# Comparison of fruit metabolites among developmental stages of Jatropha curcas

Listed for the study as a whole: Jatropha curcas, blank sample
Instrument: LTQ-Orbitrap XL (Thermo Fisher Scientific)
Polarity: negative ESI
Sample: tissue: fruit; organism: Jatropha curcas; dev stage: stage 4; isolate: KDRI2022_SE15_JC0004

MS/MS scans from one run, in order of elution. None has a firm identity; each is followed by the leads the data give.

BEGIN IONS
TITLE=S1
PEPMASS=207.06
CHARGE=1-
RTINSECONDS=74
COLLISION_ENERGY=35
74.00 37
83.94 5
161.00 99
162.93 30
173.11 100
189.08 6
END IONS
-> Tentative composition C10H11N2OS-. May be an in-source fragment.

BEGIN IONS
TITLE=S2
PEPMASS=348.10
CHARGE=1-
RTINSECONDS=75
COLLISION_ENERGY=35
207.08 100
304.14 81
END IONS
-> [M-H]- of C16H19N3O4S; a weak lead is Ampicillin, CC1(C)SC2C(NC(=O)C(N)c3ccccc3)C(=O)N2C1C(=O)O or something close to it. This scan alone may not settle the call.
Possible structures for C16H19N3O4S [M-H]- (probability): 0.56 Ampicillin, CC1(C)SC2C(NC(=O)C(N)c3ccccc3)C(=O)N2C1C(=O)O; 0.06 CC1(C)SC2CN(NC(=O)Cc3ccccc3)C(=O)N2C1C(=O)O; 0.06 Penicillin T, CC1(C)SC2C(NC(=O)Cc3ccc(N)cc3)C(=O)N2C1C(=O)O; 0.04 cephradine, CC1=C(C(=O)O)N2C(=O)C(NC(=O)C(N)C3=CCC=CC3)C2SC1; 0.28 not listed

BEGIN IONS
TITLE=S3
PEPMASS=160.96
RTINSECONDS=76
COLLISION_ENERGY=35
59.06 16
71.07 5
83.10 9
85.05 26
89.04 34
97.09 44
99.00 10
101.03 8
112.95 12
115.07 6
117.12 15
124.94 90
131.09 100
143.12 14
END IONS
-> Tentative composition C6H3Cl2O-. This scan alone may not settle the call.

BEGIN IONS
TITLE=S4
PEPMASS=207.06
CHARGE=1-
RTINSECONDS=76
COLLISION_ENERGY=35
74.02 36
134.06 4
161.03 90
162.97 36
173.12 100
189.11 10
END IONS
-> Tentative composition C10H11N2OS-. May be an in-source fragment.

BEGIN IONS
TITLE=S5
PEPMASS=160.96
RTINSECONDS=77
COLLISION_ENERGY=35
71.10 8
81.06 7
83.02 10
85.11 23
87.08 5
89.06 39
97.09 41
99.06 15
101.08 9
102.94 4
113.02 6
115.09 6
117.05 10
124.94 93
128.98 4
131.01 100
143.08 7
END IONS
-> Tentative composition C6H3Cl2O-. This scan alone may not settle the call.

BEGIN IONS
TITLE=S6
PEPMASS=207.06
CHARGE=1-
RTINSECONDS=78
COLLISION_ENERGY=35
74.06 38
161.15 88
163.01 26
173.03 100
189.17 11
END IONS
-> Tentative composition C10H11N2OS-. May be an in-source fragment.

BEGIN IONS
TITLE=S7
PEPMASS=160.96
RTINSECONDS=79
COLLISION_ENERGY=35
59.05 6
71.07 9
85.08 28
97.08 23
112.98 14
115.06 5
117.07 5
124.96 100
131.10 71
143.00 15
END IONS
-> Tentative composition C6H3Cl2O-. This scan alone may not settle the call.

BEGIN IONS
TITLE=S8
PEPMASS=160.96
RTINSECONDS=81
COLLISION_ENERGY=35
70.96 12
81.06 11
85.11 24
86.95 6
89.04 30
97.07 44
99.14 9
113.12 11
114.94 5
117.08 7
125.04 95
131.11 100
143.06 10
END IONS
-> Tentative composition C6H3Cl2O-. This scan alone may not settle the call.

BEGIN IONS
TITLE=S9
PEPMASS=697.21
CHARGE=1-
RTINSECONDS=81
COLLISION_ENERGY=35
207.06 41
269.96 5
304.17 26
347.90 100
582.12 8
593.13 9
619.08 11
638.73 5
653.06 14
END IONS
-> Tentative composition C32H37N6O8S2-. This ion alone may not settle the call.

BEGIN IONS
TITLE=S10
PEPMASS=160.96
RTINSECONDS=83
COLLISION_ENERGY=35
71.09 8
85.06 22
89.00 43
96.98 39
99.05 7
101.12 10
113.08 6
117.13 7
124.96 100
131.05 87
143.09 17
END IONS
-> Tentative composition C6H3Cl2O-. This scan alone may not settle the call.

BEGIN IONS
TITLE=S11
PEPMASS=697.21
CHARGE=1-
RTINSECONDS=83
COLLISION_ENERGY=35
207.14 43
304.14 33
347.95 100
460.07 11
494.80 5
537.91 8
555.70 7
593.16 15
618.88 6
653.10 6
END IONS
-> [2M-H]- of C16H19N3O4S; a weak lead is Ampicillin, CC1(C)SC2C(NC(=O)C(N)c3ccccc3)C(=O)N2C1C(=O)O or something close to it. This ion alone may not settle the call.

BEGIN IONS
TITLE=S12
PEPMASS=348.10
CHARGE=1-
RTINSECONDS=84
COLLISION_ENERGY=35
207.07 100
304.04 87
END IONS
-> [M-H]- of C16H19N3O4S; a weak lead is Ampicillin, CC1(C)SC2C(NC(=O)C(N)c3ccccc3)C(=O)N2C1C(=O)O or something close to it. This scan alone may not settle the call.
Possible structures for C16H19N3O4S [M-H]- (probability): 0.54 Ampicillin, CC1(C)SC2C(NC(=O)C(N)c3ccccc3)C(=O)N2C1C(=O)O; 0.03 Penicillin T, CC1(C)SC2C(NC(=O)Cc3ccc(N)cc3)C(=O)N2C1C(=O)O; 0.43 not listed

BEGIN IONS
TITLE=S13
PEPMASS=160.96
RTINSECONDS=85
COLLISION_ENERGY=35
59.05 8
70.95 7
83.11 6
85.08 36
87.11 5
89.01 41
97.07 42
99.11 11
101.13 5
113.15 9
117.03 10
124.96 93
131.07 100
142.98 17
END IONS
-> Tentative composition C6H3Cl2O-. This scan alone may not settle the call.

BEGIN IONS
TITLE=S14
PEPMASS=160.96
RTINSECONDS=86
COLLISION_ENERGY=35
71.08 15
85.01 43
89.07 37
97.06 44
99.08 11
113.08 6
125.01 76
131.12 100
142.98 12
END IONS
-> Tentative composition C6H3Cl2O-. This scan alone may not settle the call.

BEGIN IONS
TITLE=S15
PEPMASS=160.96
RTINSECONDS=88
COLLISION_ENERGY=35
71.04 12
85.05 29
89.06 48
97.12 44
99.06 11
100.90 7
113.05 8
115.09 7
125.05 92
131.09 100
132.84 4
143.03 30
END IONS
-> Tentative composition C6H3Cl2O-. This scan alone may not settle the call.

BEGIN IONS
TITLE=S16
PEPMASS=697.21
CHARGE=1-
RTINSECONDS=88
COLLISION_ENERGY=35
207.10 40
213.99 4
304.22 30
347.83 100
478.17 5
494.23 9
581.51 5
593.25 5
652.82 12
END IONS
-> Tentative composition C32H37N6O8S2-. This ion alone may not settle the call.

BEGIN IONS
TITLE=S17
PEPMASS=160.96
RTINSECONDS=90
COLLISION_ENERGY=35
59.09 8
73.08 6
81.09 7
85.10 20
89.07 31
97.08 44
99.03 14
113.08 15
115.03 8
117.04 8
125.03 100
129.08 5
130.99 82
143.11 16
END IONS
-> Tentative composition C6H3Cl2O-. This scan alone may not settle the call.

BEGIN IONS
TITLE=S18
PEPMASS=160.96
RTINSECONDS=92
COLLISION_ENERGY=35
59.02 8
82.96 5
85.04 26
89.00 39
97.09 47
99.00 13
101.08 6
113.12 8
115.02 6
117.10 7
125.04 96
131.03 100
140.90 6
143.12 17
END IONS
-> Tentative composition C6H3Cl2O-. This scan alone may not settle the call.

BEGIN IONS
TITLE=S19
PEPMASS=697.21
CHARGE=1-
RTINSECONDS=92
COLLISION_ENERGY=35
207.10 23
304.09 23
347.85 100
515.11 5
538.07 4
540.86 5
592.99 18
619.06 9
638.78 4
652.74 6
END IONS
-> Tentative composition C32H37N6O8S2-. This ion alone may not settle the call.

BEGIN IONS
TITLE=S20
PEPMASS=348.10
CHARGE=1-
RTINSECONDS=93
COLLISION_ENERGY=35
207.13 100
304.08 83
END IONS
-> Tentative composition C16H18N3O4S-. This scan alone may not settle the call.

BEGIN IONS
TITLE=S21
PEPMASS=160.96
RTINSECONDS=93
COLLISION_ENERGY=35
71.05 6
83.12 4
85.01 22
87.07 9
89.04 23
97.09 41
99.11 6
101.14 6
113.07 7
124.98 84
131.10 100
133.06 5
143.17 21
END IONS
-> Tentative composition C6H3Cl2O-. This scan alone may not settle the call.

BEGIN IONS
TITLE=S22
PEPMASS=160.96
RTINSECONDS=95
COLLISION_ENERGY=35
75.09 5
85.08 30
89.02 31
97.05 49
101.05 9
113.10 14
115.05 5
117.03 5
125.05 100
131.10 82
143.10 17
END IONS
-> Tentative composition C6H3Cl2O-. This scan alone may not settle the call.

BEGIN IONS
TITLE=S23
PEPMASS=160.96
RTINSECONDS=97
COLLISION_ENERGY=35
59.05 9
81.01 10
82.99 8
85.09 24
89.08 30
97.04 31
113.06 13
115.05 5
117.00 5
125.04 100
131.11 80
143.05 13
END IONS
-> Tentative composition C6H3Cl2O-. May be an in-source fragment.

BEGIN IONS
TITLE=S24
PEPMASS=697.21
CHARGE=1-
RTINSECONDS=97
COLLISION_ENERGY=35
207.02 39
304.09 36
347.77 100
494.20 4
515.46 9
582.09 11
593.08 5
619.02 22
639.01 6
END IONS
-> Tentative composition C32H37N6O8S2-. This ion alone may not settle the call.

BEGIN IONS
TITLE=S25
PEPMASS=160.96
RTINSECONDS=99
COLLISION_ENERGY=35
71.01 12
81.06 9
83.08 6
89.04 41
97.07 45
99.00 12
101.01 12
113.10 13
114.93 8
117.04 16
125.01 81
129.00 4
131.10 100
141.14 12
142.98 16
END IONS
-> Tentative composition C6H3Cl2O-. May be an in-source fragment.
